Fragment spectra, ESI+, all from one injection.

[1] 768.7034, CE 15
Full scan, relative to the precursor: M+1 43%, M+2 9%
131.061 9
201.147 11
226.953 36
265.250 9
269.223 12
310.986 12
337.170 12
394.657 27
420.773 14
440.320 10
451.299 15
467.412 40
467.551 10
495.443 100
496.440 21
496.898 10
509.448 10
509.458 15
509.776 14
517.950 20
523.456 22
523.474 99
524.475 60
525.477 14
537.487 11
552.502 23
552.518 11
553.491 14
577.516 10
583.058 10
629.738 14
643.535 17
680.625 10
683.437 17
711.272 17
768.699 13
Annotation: Best ion formula, uncertain: C47H94NO6+. Elutes at 10.9 min.

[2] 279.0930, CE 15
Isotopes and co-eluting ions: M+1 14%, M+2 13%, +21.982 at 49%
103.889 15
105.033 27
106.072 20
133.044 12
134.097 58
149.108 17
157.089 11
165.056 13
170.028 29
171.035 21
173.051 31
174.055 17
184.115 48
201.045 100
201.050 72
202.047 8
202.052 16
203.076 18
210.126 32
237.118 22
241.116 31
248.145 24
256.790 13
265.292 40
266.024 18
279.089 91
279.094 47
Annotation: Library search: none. Candidate ion formulas, none certain: C10H20N2O3PS+ (score 0.13, explains 68%). Losses from the precursor: C6H6 to 201.045. Small ions: 134.097 C9H12N+. Elutes at 11.0 min.

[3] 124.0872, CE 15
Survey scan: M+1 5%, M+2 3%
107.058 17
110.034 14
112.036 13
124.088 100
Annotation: Best ion formula, uncertain: C6H10N3+. Elutes at 11.1 min.

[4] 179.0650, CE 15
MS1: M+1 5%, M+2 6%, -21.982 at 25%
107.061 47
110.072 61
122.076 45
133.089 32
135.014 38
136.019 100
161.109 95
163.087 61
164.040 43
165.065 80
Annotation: Best ion formula, uncertain: C9H11N2S+. The call may need more than this one scan. Much of the strong signal is not assigned to this ion. Elutes at 11.2 min.

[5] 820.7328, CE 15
123.119 15
147.116 16 = C11H15+
152.861 19
236.247 16
237.219 18
266.251 16
285.244 25 = C17H33O3+
297.280 15 = C19H37O2+
345.242 20 = C22H33O3+
352.802 15
417.139 23
454.262 21
478.874 16
513.167 19
521.446 21
521.462 67
523.467 48
536.431 15 = C32H58NO5+
537.318 18
547.479 19
549.479 47
549.489 100 = C35H65O4+
550.481 26 = C34H64NO4+
551.495 35
551.511 16
561.489 45 = C36H65O4+
563.511 35
575.492 21
575.506 38 = C37H67O4+
577.510 18
603.522 20
627.777 21
629.547 25
678.466 18
811.690 15
820.723 14
Annotation: Best ion formula, uncertain: C51H98NO6+. Likely class: Glycerolipids. Estimated probability 0.75. The spectrum may be mixed. Elutes at 11.3 min.

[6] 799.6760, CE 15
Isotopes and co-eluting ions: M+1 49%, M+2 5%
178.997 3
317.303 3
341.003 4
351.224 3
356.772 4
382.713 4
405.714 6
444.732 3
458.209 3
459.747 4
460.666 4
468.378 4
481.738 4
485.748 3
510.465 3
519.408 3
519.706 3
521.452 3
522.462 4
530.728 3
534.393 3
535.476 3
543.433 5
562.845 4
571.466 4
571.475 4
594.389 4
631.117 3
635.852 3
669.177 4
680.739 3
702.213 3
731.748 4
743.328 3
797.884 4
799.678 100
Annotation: Best ion formula, uncertain: C49H92NaO6+. Another ion of the same compound would help confirm this. Elutes at 11.6 min.

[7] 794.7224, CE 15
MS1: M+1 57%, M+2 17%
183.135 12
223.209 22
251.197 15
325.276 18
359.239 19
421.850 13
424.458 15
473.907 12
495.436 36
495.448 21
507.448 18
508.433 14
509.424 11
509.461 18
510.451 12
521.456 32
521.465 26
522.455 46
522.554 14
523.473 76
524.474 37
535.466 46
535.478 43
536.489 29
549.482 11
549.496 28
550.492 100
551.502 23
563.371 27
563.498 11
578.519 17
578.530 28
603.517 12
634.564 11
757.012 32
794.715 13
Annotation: Best ion formula, uncertain: C49H96NO6+. Elutes at 11.6 min.

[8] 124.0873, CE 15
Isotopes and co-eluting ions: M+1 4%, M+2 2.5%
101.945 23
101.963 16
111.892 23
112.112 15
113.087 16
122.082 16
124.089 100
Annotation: Composition C6H10N3+; not identified further. This scan alone may not settle the call. Elutes at 11.7 min.

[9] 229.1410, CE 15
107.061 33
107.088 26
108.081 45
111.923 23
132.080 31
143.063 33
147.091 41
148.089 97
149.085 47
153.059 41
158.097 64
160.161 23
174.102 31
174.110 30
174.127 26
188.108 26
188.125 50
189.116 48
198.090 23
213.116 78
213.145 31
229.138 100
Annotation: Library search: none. No confident formula. Small ions: 108.081 C7H10N+. Elutes at 11.7 min.

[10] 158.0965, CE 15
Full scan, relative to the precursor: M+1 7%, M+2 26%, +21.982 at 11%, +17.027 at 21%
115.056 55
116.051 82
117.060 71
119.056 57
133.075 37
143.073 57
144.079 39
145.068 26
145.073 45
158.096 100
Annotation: Best ion formula, uncertain: C11H12N+. Much of the strong signal is not assigned to this ion. Elutes at 12.0 min.

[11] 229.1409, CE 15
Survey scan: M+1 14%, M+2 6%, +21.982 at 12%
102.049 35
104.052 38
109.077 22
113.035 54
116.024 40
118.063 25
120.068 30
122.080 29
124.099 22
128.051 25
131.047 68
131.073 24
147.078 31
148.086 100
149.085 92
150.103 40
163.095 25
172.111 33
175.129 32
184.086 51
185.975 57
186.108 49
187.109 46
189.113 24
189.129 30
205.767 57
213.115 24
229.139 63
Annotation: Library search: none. No confident formula. Elutes at 12.1 min.

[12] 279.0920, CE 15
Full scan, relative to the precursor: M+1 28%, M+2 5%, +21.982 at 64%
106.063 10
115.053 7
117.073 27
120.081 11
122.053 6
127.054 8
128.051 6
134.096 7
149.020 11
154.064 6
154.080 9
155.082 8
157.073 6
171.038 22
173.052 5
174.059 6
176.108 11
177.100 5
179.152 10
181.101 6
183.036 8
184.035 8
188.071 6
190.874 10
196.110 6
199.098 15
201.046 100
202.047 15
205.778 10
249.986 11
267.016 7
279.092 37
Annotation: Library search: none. No confident formula. Losses from the precursor: C6H6 to 201.046. Small ions: 127.054 C10H7+, 120.081 C8H10N+. Elutes at 12.1 min.

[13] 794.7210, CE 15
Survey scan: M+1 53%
110.104 8
257.211 10 = C15H29O3+
285.240 10 = C17H33O3+
299.258 16 = C18H35O3+
313.271 12 = C19H37O3+
339.289 9 = C21H39O3+
414.489 8
493.421 8
495.438 18 = C31H59O4+
495.448 34
496.442 10
509.456 37 = C32H61O4+
510.452 13 = C31H60NO4+
515.361 9
521.458 100 = C33H61O4+
522.444 8
522.464 20
522.808 8
523.464 30
523.473 16 = C33H63O4+
524.471 37 = C32H62NO4+
525.477 18
535.470 51 = C34H63O4+
535.487 11
538.481 15 = C33H64NO4+
549.482 34
549.497 11
551.501 16 = C35H67O4+
577.503 22
577.519 35 = C37H69O4+
579.510 8
596.473 11
603.532 11
625.525 8
633.577 13 = C41H77O4+
794.724 34 = precursor
Annotation: Best ion formula, uncertain: C49H96NO6+. Estimated probability 0.90. Elutes at 12.2 min.

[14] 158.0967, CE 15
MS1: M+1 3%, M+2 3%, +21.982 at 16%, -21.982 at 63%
115.056 100 = C9H7+ (C2H5N lost)
142.066 40 = C10H8N+ (CH4 lost)
147.104 17
156.183 26
158.096 37 = precursor
Annotation: Ion C11H12N+, likely [M+H]+ of C11H11N; structure open. Estimated probability 0.71. Elutes at 12.3 min.
Candidates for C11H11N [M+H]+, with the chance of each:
- 38% 2,4-dimethylquinoline, Cc1cc(C)c2ccccc2n1
- 62% other

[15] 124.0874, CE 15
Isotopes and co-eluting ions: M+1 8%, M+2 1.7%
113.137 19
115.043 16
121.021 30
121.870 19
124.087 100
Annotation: Best ion formula, uncertain: C6H10N3+. This scan alone may not settle the call. Elutes at 12.3 min.

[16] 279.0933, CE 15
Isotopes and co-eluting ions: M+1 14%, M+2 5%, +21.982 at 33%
106.066 4
114.093 6
121.083 7
127.051 5
127.957 5
129.069 9
154.079 10
157.023 4
163.137 5
170.097 5
171.033 26
173.053 9
180.098 5
192.052 7
192.067 6
201.046 100 = C12H10OP+ (piece *P(=O)(c1ccccc1)c1ccccc1)
201.071 4
202.049 30
210.126 6
219.054 5
222.148 5
247.177 6
248.989 5
279.095 19 = precursor
Annotation: Triphenylphosphine oxide, O=P(c1ccccc1)(c1ccccc1)c1ccccc1; C18H15OP, [M+H]+. No standard was run. This scan alone may not settle the call. Estimated probability 0.93. Elutes at 12.5 min.
Candidates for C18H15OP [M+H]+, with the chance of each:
- 93% Triphenylphosphine oxide, O=P(c1ccccc1)(c1ccccc1)c1ccccc1
- 7% other

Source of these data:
Instrument: Waters SYNAPT G2-S
